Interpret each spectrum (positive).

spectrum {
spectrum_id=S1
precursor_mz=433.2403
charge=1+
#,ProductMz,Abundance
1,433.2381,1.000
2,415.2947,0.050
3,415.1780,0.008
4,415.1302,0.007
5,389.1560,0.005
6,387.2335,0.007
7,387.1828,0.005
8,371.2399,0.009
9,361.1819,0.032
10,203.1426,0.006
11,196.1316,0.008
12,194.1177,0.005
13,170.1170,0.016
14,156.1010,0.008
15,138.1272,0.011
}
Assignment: Neutral losses: CH2O2 to 387.2335. By mass alone: 170.1170 C9H16NO2+, 156.1010 C8H14NO2+, 138.1272 C9H16N+. Formula: undetermined. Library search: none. RT 297 s.

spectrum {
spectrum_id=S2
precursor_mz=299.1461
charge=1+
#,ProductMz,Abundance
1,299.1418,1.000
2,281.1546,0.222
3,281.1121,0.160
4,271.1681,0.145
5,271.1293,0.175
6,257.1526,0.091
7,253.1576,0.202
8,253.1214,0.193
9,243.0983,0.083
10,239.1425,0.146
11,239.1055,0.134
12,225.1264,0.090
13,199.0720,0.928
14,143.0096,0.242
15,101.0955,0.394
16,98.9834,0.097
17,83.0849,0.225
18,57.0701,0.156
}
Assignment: By mass alone: 101.0955 C6H13O+, 83.0849 C6H11+, 57.0701 C4H9+. Formula: undetermined. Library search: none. RT 340 s.

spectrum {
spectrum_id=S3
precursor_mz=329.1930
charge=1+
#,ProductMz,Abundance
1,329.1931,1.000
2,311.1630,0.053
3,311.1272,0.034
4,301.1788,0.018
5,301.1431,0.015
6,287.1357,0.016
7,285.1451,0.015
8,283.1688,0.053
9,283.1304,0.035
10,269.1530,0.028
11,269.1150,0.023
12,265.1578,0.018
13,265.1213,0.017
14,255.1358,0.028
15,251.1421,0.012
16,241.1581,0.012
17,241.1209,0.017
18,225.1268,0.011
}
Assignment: Reads as calcium adduct ion (CaC15H33N2OS+). RT 343 s.

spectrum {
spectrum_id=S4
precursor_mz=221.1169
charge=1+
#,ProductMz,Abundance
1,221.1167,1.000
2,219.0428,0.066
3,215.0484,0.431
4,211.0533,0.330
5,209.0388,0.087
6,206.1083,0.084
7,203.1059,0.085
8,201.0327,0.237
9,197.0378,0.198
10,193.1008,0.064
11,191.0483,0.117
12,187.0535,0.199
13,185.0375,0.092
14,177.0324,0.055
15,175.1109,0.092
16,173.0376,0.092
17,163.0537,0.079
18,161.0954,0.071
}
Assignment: Best ion formula, uncertain: C13H17O3+. The call may need more than this one scan. RT 347 s.

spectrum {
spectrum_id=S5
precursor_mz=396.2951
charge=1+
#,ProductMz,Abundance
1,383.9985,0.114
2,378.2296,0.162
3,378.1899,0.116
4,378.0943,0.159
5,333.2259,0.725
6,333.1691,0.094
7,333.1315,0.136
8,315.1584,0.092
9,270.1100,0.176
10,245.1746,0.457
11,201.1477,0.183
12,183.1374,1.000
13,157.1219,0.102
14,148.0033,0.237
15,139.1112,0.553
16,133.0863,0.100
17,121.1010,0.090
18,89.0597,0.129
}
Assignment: By mass alone: 157.1219 C9H17O2+, 139.1112 C9H15O+, 121.1010 C9H13+, 89.0597 C4H9O2+. Ranked ion formulas (unconfirmed): C19H42NO7+ (score 0.44, explains 45%). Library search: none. RT 351 s.

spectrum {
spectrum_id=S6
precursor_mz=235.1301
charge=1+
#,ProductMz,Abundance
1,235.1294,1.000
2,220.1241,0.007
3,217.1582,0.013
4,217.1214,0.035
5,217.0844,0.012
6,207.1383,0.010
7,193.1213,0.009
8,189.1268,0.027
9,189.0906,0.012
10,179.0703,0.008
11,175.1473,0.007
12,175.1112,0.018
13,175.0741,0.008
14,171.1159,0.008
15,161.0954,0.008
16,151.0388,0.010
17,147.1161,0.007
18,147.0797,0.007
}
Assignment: Best ion formula, uncertain: C12H20NaO3+. RT 359 s.

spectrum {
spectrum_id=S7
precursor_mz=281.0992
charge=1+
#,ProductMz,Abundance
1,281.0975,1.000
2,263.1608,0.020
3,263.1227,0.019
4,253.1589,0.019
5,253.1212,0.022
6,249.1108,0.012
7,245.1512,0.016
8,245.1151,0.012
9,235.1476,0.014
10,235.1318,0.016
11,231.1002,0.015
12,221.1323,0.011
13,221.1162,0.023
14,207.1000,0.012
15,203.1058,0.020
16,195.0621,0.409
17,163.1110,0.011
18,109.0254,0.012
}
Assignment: C12H18NaO6+; most likely C12H18O6 as [M+Na]+. No structure assigned. RT 362 s.
Chance of each structure for C12H18O6 [M+Na]+: 4,8,12-trimethyl-1,5,9-trioxacyclododecane-2,6,10-trione, CC1CC(=O)OC(C)CC(=O)OC(C)CC(=O)O1 0.20; CC(=O)C1(C)CC2(O)OC(C)(C(C)=O)OC2(C)O1 0.09; 3,8,12-trimethyl-1,5,9-trioxacyclododecane-2,6,10-trione, CC1CC(=O)OCC(C)C(=O)OC(C)CC(=O)O1 0.05; something else 0.66
Peaks: 281.0975 = precursor; 195.0621 = C8H12NaO4+

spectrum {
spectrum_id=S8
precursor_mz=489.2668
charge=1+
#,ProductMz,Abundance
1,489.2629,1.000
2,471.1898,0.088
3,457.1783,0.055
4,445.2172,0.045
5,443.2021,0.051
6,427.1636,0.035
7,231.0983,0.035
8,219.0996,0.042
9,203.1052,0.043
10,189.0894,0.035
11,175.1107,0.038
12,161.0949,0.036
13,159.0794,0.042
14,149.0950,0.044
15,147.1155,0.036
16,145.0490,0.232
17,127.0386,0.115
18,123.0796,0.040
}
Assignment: C22H42NaO10+; most likely C22H42O10 as [M+Na]+. No structure assigned. This ion alone may not settle the call. RT 378 s.
Peaks: 489.2629 = precursor; 219.0996 = C13H15O3+; 203.1052 = C13H15O2+; 189.0894 = C12H13O2+; 175.1107 = C12H15O+; 161.0949 = C11H13O+; 159.0794 = C11H11O+; 149.0950 = C10H13O+; 147.1155 = C11H15+; 145.0490 = C6H9O4+; 127.0386 = C6H7O3+; 123.0796 = C8H11O+

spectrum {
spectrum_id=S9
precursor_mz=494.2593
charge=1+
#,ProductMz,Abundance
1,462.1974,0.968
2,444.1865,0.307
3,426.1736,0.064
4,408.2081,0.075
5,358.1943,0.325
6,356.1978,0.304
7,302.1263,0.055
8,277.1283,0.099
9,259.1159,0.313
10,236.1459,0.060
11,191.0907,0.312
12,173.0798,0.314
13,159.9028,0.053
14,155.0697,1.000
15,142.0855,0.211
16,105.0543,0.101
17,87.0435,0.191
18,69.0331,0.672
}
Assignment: Best ion formula, uncertain: C22H40NO11+. RT 379 s.
Peaks: 259.1159 = C12H19O6+; 191.0907 = C8H15O5+; 173.0798 = C8H13O4+; 155.0697 = C8H11O3+; 142.0855 = C7H12NO2+; 105.0543 = C4H9O3+; 87.0435 = C4H7O2+; 69.0331 = C4H5O+

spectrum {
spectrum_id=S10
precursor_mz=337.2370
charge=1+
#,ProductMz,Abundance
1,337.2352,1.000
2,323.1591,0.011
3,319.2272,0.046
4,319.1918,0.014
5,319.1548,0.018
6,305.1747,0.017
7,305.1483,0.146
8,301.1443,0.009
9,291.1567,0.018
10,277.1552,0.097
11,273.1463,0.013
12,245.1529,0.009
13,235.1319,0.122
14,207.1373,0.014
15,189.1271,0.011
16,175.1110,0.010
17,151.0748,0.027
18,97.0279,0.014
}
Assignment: The ion is C20H33O4+. A better scan would help confirm this. RT 381 s.

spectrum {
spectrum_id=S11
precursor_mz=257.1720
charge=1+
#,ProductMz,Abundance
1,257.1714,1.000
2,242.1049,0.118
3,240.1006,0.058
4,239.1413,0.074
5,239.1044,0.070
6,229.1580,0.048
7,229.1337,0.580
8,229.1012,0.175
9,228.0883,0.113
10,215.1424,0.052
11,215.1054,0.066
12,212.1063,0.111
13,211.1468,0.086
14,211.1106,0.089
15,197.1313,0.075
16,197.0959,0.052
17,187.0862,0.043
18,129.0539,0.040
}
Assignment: By mass alone: 129.0539 C6H9O3+. Formula: undetermined. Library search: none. RT 382 s.

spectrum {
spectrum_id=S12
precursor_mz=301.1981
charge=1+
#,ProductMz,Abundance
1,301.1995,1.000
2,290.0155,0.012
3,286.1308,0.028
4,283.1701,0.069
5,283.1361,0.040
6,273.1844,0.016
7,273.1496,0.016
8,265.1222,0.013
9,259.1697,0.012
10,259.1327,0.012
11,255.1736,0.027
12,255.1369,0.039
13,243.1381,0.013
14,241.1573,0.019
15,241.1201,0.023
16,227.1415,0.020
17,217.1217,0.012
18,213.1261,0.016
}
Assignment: Formula: undetermined. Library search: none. RT 390 s.

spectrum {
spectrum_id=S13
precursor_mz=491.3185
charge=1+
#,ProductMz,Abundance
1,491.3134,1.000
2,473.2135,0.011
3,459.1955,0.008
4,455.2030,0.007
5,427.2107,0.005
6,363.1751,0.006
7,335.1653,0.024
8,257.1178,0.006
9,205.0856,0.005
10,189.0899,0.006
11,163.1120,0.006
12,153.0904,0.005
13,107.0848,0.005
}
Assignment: By mass alone: 153.0904 C9H13O2+, 107.0848 C8H11+. Formula: undetermined. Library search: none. RT 394 s.

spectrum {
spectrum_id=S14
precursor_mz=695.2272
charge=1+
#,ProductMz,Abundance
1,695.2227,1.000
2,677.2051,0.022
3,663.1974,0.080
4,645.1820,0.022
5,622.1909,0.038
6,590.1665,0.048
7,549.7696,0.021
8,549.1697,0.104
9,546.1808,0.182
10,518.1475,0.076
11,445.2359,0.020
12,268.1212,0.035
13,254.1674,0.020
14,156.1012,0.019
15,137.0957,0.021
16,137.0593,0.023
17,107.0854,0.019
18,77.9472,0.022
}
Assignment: Neutral losses: CH4O to 663.1974. By mass alone: 156.1012 C8H14NO2+, 137.0957 C9H13O+, 137.0593 C8H9O2+, 107.0854 C8H11+. Formula: undetermined. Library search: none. RT 397 s.

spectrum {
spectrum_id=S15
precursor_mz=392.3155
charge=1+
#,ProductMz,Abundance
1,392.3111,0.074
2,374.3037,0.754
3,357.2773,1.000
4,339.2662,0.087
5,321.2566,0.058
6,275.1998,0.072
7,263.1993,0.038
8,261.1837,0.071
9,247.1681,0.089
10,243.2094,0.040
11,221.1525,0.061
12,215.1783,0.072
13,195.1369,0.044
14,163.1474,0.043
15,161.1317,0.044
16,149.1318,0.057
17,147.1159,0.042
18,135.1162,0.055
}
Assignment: [M+H]+ of C24H41NO3; a weak lead is CC(CCC(=O)O)C1CCC2C3C(O)CC4CC(N)CCC4(C)C3CCC12C or something close to it. Likely class: Steroids and steroid derivatives. RT 402 s.
Chance of each structure for C24H41NO3 [M+H]+: CC(CCC(=O)O)C1CCC2C3C(O)CC4CC(N)CCC4(C)C3CCC12C 0.11; CC(CCC(=O)O)C1CCC2C3CCC4CC(N)CCC4(C)C3CC(O)C12C 0.08; something else 0.81
Peaks: 392.3111 = precursor; 374.3037 = C24H40NO2+; 357.2773 = C24H37O2+; 339.2662 = C24H35O+; 321.2566 = C24H33+; 275.1998 = C18H27O2+; 261.1837 = C17H25O2+; 247.1681 = C16H23O2+; 243.2094 = C18H27+; 221.1525 = C14H21O2+; 215.1783 = C16H23+; 195.1369 = C12H19O2+; 163.1474 = C12H19+; 161.1317 = C12H17+; 149.1318 = C11H17+; 147.1159 = C11H15+; 135.1162 = C10H15+

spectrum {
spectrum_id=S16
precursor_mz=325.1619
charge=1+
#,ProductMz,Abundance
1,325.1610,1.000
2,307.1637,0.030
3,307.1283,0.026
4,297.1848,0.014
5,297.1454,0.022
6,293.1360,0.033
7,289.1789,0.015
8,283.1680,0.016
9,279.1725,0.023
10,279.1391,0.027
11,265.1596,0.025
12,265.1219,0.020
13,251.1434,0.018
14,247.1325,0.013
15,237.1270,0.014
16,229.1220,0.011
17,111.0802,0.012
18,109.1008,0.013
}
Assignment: Best ion formula, uncertain: C15H26NaO6+. This ion alone may not settle the call. RT 407 s.

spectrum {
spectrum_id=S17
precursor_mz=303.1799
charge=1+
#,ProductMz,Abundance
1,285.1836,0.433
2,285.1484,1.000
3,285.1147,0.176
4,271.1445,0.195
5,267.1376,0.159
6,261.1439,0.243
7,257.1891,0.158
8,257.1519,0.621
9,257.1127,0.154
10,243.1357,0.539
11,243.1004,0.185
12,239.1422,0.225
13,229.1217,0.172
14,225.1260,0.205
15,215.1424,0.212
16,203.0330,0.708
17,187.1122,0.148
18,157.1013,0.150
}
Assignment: Best ion formula, uncertain: C15H27O6+. RT 408 s.

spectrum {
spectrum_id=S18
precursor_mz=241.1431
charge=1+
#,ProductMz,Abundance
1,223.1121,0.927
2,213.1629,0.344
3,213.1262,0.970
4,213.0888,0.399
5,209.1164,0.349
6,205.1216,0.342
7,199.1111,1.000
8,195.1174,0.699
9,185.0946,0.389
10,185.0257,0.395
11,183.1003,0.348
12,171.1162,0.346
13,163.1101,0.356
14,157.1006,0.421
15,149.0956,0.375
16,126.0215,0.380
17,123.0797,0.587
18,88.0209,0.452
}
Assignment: Best ion formula, uncertain: C13H21O4+. A better scan would help confirm this. RT 416 s.

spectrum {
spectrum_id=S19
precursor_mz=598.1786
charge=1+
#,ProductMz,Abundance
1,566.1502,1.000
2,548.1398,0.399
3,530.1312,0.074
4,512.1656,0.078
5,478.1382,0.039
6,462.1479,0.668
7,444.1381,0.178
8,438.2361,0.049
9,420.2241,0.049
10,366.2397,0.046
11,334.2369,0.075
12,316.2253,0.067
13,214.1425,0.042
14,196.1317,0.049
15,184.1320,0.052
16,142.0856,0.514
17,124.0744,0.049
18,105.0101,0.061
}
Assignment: Neutral losses: CH4O to 566.1502. By mass alone: 142.0856 C7H12NO2+. Formula: undetermined. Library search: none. RT 418 s.

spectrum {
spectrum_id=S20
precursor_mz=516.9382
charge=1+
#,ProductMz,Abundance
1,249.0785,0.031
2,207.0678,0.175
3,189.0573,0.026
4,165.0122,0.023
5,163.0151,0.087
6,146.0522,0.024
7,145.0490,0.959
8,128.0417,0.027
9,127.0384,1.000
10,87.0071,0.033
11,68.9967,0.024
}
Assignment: By mass alone: 145.0490 C6H9O4+, 127.0384 C6H7O3+. Formula: undetermined. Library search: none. RT 429 s.

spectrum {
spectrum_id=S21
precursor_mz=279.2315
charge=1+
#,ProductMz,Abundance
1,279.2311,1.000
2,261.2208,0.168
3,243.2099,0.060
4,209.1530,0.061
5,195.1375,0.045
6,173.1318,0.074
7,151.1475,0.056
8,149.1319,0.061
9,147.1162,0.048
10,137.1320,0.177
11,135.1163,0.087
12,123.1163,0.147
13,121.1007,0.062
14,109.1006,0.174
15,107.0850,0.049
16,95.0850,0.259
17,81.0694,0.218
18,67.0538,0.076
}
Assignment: Likely the lipid FA 18:3 (C18H30O2, [M+H]+). RT 439 s.
Peaks: 279.2311 = precursor; 261.2208 = C18H29O+; 243.2099 = C18H27+; 209.1530 = C13H21O2+; 195.1375 = C12H19O2+; 151.1475 = C11H19+; 149.1319 = C11H17+; 147.1162 = C11H15+; 137.1320 = C10H17+; 135.1163 = C10H15+; 123.1163 = C9H15+; 121.1007 = C9H13+; 109.1006 = C8H13+; 107.0850 = C8H11+; 95.0850 = C7H11+; 81.0694 = C6H9+; 67.0538 = C5H7+

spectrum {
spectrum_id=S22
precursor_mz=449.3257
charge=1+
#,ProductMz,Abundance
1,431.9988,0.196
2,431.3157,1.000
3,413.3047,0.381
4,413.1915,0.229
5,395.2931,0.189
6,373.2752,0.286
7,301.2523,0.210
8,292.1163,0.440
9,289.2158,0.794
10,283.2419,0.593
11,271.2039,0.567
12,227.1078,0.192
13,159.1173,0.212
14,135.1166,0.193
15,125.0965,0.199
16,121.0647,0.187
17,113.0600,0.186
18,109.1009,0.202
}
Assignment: The ion is C27H45O5+. RT 451 s.

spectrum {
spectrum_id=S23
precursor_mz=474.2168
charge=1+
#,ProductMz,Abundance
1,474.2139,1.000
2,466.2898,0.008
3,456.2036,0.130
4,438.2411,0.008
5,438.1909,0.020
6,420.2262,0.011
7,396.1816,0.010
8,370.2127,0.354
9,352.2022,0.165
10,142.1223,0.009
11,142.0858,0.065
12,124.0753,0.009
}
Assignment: Neutral losses: H2O to 456.2036. By mass alone: 142.0858 C7H12NO2+. Formula: undetermined. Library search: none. RT 452 s.

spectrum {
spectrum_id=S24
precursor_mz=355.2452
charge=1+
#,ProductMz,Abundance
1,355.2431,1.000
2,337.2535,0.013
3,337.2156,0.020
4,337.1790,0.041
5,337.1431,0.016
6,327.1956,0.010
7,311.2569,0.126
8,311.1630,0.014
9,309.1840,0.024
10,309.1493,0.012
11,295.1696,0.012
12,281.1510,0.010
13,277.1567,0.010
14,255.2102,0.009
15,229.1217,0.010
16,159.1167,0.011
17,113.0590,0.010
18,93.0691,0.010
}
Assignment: By mass alone: 113.0590 C6H9O2+, 93.0691 C7H9+. Formula: undetermined. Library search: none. RT 454 s.

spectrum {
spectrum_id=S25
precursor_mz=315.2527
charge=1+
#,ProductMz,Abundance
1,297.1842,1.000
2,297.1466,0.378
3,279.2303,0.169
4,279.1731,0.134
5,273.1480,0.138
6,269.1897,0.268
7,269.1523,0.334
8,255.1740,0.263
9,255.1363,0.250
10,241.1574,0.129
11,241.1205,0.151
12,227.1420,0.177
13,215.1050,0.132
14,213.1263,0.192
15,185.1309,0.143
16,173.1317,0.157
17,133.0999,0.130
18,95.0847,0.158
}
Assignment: Best ion formula, uncertain: C18H35O4+. The call may need more than this one scan. RT 454 s.

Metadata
Source given for the study: environmental samples
Acquired on: LTQ Orbitrap Elite
Material: seawater or river water
Extract: PPL solid-phase extraction
Method: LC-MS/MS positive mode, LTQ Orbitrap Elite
Site: Border Field
Latitude and longitude as deposited: 32.54 N, 117.13 W
Setting: surf zone
Title: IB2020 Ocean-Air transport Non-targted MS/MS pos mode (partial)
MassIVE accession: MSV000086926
